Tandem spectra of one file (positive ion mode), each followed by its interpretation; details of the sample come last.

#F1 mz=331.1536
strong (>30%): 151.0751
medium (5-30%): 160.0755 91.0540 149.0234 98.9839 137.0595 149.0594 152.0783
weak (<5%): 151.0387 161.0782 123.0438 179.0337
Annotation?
Ion C19H23O5+, likely [M+H]+ of C19H22O5; structure open. (p = 0.71). Retention time: 9.0 min.
Peak assignments: 151.0751 C9H11O2+; 151.0387 C8H7O3+; 149.0594 C9H9O2+; 149.0234 C8H5O3+; 137.0595 C8H9O2+; 91.0540 C7H7+

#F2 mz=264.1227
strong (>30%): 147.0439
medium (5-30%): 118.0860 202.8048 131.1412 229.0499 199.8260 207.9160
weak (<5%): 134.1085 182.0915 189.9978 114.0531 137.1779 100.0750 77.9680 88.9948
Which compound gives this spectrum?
Ion formula probably C14H18NO4+. This ion alone may not settle the call. (p = 0.76). Retention time: 9.0 min.
Peak assignments: 147.0439 C9H7O2+

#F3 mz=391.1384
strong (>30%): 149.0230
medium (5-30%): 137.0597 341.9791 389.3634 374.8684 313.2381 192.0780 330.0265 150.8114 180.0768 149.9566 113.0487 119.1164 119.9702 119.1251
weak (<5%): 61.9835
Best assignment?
Ion formula probably C20H23O8+. (p = 0.68). Retention time: 9.0 min.
Peak assignments: 192.0780 C11H12O3+•; 149.0230 C8H5O3+; 137.0597 C8H9O2+

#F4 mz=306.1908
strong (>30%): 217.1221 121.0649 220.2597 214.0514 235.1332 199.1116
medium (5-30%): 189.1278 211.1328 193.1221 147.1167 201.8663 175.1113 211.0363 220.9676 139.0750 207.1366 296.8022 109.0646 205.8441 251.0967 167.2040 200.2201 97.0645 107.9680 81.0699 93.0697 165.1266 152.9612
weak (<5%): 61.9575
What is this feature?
Ion formula probably C14H28NO6+. (p = 0.81). Retention time: 9.0 min.
Peak assignments: 235.1332 C14H19O3+ (H9NO3 lost); 217.1221 C14H17O2+ (H11NO4 lost); 211.1328 C12H19O3+ (C2H9NO3 lost); 207.1366 C13H19O2+ (CH9NO4 lost); 193.1221 C12H17O2+; 189.1278 C13H17O+; 175.1113 C12H15O+; 165.1266 C11H17O+; 147.1167 C11H15+; 139.0750 C8H11O2+; 121.0649 C8H9O+; 109.0646 C7H9O+; 97.0645 C6H9O+; 93.0697 C7H9+; 81.0699 C6H9+

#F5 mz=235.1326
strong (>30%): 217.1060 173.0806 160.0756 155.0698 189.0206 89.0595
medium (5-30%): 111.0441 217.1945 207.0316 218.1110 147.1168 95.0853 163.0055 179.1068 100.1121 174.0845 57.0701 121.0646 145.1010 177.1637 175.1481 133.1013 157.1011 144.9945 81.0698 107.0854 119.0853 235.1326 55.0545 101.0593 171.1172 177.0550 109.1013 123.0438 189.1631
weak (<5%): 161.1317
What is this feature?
The ion is C14H19O3+. A better scan would help confirm this. Much of the strong signal is not assigned to this ion. Retention time: 9.1 min.

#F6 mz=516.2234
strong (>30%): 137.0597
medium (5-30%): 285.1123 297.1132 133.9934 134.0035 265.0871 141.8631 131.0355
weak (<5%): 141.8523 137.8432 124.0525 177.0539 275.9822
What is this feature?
Ion C27H34NO9+, likely [M+NH4]+ of C27H30O9; structure open. (p = 0.89). Retention time: 9.1 min.
Peak assignments: 297.1132 C18H17O4+; 285.1123 C17H17O4+; 137.0597 C8H9O2+
Chance of each structure for C27H30O9 [M+NH4]+: COc1cc(C(CO)C(O)c2cc(OC)c3c(c2)C(CO)C(c2ccc(O)c(OC)c2)O3)ccc1O, p=0.45; none of these, p=0.55

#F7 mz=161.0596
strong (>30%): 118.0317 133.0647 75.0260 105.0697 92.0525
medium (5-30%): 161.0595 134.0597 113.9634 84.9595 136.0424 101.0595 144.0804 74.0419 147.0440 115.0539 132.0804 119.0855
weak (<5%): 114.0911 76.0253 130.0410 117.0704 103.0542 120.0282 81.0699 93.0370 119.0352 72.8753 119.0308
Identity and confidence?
The ion is C10H9O2+. Retention time: 9.2 min.

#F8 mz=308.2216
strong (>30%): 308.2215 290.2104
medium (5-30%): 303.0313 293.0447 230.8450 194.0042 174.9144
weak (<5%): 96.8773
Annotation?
The ion is C18H30NO3+. Retention time: 9.2 min.

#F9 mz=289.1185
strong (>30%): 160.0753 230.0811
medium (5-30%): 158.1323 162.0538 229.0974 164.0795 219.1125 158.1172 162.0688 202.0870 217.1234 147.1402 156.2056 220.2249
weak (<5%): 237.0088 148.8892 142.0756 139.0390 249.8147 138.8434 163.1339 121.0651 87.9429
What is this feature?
Ion formula probably C15H17N2O4+. (p = 0.55). Retention time: 9.2 min.
Peak assignments: 230.0811 C13H12NO3+ (C2H5NO lost); 229.0974 C13H13N2O2+ (C2H4O2 lost); 219.1125 C12H15N2O2+ (C3H2O2 lost); 202.0870 C12H12NO2+ (C3H5NO2 lost); 162.0538 C9H8NO2+; 160.0753 C10H10NO+

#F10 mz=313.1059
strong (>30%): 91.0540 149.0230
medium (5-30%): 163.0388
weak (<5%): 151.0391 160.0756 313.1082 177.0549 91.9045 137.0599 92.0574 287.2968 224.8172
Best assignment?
Ion formula probably C18H17O5+. (p = 0.65). Retention time: 9.2 min.
Peak assignments: 313.1082 C18H17O5+ (precursor); 163.0388 C9H7O3+; 149.0230 C8H5O3+; 91.0540 C7H7+

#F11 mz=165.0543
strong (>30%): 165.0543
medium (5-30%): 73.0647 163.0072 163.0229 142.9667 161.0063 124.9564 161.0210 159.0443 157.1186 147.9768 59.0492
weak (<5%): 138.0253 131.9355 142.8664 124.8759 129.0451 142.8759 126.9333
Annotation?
Ion formula probably C9H9O3+. Retention time: 9.2 min.

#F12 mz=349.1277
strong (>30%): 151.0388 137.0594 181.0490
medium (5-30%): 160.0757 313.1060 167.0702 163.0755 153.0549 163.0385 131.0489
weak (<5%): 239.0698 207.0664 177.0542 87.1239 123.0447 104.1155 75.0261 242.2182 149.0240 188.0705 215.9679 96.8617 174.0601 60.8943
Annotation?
Ion formula probably C18H21O7+. (p = 0.68). Retention time: 9.2 min.
Peak assignments: 313.1060 C18H17O5+ (2 H2O lost); 239.0698 C15H11O3+; 181.0490 C9H9O4+; 167.0702 C9H11O3+; 163.0755 C10H11O2+; 163.0385 C9H7O3+; 153.0549 C8H9O3+; 151.0388 C8H7O3+; 137.0594 C8H9O2+; 131.0489 C9H7O+
Chance of each structure for C18H20O7 [M+H]+: COc1cc(C(=O)C(CO)c2cc(OC)c(O)c(OC)c2)ccc1O, p=0.06; COc1ccccc1OC(O)CC(=O)c1cc(OC)c(O)c(OC)c1, p=0.04; none of these, p=0.90

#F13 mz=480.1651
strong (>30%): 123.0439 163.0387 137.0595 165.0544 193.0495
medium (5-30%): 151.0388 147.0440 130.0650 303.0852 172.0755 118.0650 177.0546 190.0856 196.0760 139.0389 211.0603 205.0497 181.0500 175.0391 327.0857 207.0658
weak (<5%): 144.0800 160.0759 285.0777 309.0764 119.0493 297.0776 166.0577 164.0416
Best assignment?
Ion C26H26NO8+, likely [M+H]+ of C26H25NO8; structure open. (p = 0.85). Retention time: 9.2 min.
Peak assignments: 327.0857 C18H15O6+; 303.0852 C16H15O6+; 211.0603 C10H11O5+; 207.0658 C11H11O4+; 205.0497 C11H9O4+; 196.0760 C13H10NO+; 193.0495 C10H9O4+; 190.0856 C11H12NO2+; 181.0500 C9H9O4+; 177.0546 C10H9O3+; 175.0391 C10H7O3+; 172.0755 C11H10NO+; 165.0544 C9H9O3+; 163.0387 C9H7O3+; 151.0388 C8H7O3+; 147.0440 C9H7O2+; 139.0389 C7H7O3+; 137.0595 C8H9O2+; 130.0650 C9H8N+; 123.0439 C7H7O2+; 118.0650 C8H8N+

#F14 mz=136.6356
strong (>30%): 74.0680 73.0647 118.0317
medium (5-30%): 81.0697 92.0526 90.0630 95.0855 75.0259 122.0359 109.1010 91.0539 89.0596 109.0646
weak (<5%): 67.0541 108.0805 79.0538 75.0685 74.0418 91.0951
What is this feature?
No confident match or formula. Retention time: 9.3 min.

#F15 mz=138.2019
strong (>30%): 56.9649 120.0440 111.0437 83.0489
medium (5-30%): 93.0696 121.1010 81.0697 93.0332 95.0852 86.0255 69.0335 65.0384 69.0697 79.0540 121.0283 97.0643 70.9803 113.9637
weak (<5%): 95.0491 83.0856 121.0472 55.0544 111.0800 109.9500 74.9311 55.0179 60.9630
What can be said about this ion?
No confident match or formula. Retention time: 9.3 min.

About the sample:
Listed for the study as a whole: Aspergillaceae sp., Meruliaceae sp.
Acquired on: Q Exactive Plus
Study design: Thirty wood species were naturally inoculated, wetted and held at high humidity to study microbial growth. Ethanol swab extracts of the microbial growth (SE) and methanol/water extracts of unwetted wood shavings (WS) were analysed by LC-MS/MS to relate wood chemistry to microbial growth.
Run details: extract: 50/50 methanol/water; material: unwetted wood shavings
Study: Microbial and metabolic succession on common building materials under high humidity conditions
Tags: metabolomics, built environment, wood
